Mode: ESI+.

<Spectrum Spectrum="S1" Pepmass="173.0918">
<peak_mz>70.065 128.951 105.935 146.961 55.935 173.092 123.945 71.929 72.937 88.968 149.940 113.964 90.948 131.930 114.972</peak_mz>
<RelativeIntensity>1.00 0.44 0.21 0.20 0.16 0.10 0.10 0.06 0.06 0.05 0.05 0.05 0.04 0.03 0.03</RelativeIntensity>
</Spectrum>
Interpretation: Ion formula probably C7H13N2O3+. Some main peaks are unassigned, so the spectrum may be mixed.

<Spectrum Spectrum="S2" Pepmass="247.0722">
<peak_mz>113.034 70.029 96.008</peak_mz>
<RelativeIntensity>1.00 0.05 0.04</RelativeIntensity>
<annotation>"C4H5N2O2+ loss of C5H7FO3" "C3H4NO+ loss of C6H8FNO4" "C4H2NO2+ loss of C5H10FNO3"</annotation>
</Spectrum>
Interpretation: [M+H]+ of C9H11FN2O5; a weak lead is 2'-Deoxy-2'-fluoro-L-uridine, O=c1ccn(C2OC(CO)C(O)C2F)c(=O)[nH]1 or something close to it. Class: Pyrimidine nucleosides.
Candidates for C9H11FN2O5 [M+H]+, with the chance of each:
2'-Deoxy-2'-fluoro-L-uridine, O=c1ccn(C2OC(CO)C(O)C2F)c(=O)[nH]1, p=0.26
O=c1ccn(C2OCC(O)C(O)C2F)c(=O)[nH]1, p=0.05
none of these, p=0.69

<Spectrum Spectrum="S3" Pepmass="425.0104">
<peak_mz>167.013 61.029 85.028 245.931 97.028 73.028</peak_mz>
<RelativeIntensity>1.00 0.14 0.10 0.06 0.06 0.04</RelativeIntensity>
<annotation>"" "C2H5O2+" "C4H5O2+" "C8H6BrClNO+ loss of C6H13NO5" "C5H5O2+" "C3H5O2+"</annotation>
</Spectrum>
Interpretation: [M+NH4]+ of C14H15BrClNO6; a weak lead is X-Gal, OCC1OC(Oc2c[nH]c3ccc(Br)c(Cl)c23)C(O)C(O)C1O or something close to it.
Candidates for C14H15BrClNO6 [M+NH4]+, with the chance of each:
X-Gal, OCC1OC(Oc2c[nH]c3ccc(Br)c(Cl)c23)C(O)C(O)C1O, p=0.68
OCC1OC(Oc2c[nH]c3cc(Cl)c(Br)cc23)C(O)C(O)C1O, p=0.08
OCC1OC(Oc2ccc3[nH]cc(Br)c3c2Cl)C(O)C(O)C1O, p=0.04
OCC1OC(Oc2c(Br)n(Cl)c3ccccc23)C(O)C(O)C1O, p=0.04
OCC1OC(Oc2c(Br)[nH]c3cccc(Cl)c23)C(O)C(O)C1O, p=0.04
none of these, p=0.12

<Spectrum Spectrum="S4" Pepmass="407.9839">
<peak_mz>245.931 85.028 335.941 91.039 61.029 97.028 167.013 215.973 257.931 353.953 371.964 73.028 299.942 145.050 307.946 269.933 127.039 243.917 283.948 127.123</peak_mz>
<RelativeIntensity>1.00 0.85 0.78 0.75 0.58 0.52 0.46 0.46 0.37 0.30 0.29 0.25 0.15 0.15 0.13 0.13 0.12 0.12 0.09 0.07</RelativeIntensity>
<annotation>"C8H6BrClNO+ loss of C6H10O5" "C4H5O2+" "" "C3H7O3+" "C2H5O2+" "C5H5O2+" "" "" "C9H6BrClNO+ loss of C5H10O5" "C14H10BrClNO3+ loss of 3 H2O" "C14H12BrClNO4+ loss of 2 H2O" "C3H5O2+" "C11H8BrClNO2+ loss of C3H8O4" "C6H9O4+" "" "" "C6H7O3+" "" "C11H8BrClNO+ loss of C3H8O5" ""</annotation>
</Spectrum>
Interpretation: [M+H]+ of C14H15BrClNO6; a weak lead is X-Gal, OCC1OC(Oc2c[nH]c3ccc(Br)c(Cl)c23)C(O)C(O)C1O or something close to it.
Candidates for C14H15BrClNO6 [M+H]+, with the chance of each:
X-Gal, OCC1OC(Oc2c[nH]c3ccc(Br)c(Cl)c23)C(O)C(O)C1O, p=0.46
OCC1OC(Oc2c[nH]c3cc(Cl)c(Br)cc23)C(O)C(O)C1O, p=0.15
OCC1OC(Oc2ccc3[nH]cc(Br)c3c2Cl)C(O)C(O)C1O, p=0.06
OC1C(O)C(O)C(Oc2c[nH]c3ccc(Br)c(Cl)c23)C(O)C1O, p=0.05
OCC1OC(Oc2c(Br)[nH]c3cccc(Cl)c23)C(O)C(O)C1O, p=0.05
none of these, p=0.23

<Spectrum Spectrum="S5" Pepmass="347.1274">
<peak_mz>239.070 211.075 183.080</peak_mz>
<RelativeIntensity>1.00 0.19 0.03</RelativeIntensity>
<annotation>"C15H11O3+ loss of C7H8O" "C14H11O2+ loss of C8H8O2" ""</annotation>
</Spectrum>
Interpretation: [M+H]+ of C22H18O4; a weak lead is 3,3-bis(3-hydroxy-4-methylphenyl)-2-benzofuran-1-one, Cc1ccc(C2(c3ccc(C)c(O)c3)OC(=O)c3ccccc32)cc1O or something close to it.
Candidates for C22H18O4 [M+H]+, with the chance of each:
O-Cresolphthalein, Cc1cc(C2(c3ccc(O)c(C)c3)OC(=O)c3ccccc32)ccc1O, p=0.30
3,3-bis(3-hydroxy-4-methylphenyl)-2-benzofuran-1-one, Cc1ccc(C2(c3ccc(C)c(O)c3)OC(=O)c3ccccc32)cc1O, p=0.10
3,3-bis(2-hydroxy-4-methylphenyl)-2-benzofuran-1-one, Cc1ccc(C2(c3ccc(C)cc3O)OC(=O)c3ccccc32)c(O)c1, p=0.05
3,3-bis(4-hydroxy-3-methylphenyl)-1-benzofuran-2-one, Cc1cc(C2(c3ccc(O)c(C)c3)C(=O)Oc3ccccc32)ccc1O, p=0.05
3,3-bis(2-hydroxy-5-methylphenyl)-2-benzofuran-1-one, Cc1ccc(O)c(C2(c3cc(C)ccc3O)OC(=O)c3ccccc32)c1, p=0.04
none of these, p=0.46

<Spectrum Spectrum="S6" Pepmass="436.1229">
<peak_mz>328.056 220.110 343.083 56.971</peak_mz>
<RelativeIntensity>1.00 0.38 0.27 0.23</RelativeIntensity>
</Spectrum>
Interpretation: Ion formula probably C20H22NO10+.

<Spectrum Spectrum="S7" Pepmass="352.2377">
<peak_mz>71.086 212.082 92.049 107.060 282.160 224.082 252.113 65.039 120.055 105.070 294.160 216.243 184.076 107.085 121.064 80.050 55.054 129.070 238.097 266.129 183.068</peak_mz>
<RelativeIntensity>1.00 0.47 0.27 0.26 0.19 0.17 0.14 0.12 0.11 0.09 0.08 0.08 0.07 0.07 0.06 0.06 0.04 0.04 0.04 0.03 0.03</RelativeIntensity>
<annotation>"C5H11+" "C12H10N3O+ loss of C10H20" "C6H6N+" "C6H7N2+" "C17H20N3O+ loss of C5H10" "C13H10N3O+ loss of C9H20" "C15H14N3O+ loss of C7H16" "C5H5+" "C6H6N3+" "C8H9+" "C18H20N3O+ loss of C4H10" "" "C12H10NO+ loss of C10H20N2" "C8H11+" "C8H9O+" "C5H6N+" "" "" "" "" ""</annotation>
</Spectrum>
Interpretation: [M+H]+ of C22H29N3O; best candidate, uncertain: CCC(C)(C)c1cc(-n2nc3ccccc3n2)c(O)c(C(C)(C)CC)c1.
Candidates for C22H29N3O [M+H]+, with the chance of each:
CCC(C)(C)c1cc(-n2nc3ccccc3n2)c(O)c(C(C)(C)CC)c1, p=0.68
6-(benzotriazol-2-yl)-2,3-bis(2-methylbutan-2-yl)phenol, CCC(C)(C)c1ccc(-n2nc3ccccc3n2)c(O)c1C(C)(C)CC, p=0.05
2-(benzotriazol-2-yl)-4,6-di(pentan-3-yl)phenol, CCC(CC)c1cc(C(CC)CC)c(O)c(-n2nc3ccccc3n2)c1, p=0.04
2-(benzotriazol-2-yl)-4,6-bis(3-methylbutan-2-yl)phenol, CC(C)C(C)c1cc(C(C)C(C)C)c(O)c(-n2nc3ccccc3n2)c1, p=0.04
4-(benzotriazol-2-yl)-2,6-bis(2-methylbutan-2-yl)phenol, CCC(C)(C)c1cc(-n2nc3ccccc3n2)cc(C(C)(C)CC)c1O, p=0.04
none of these, p=0.15
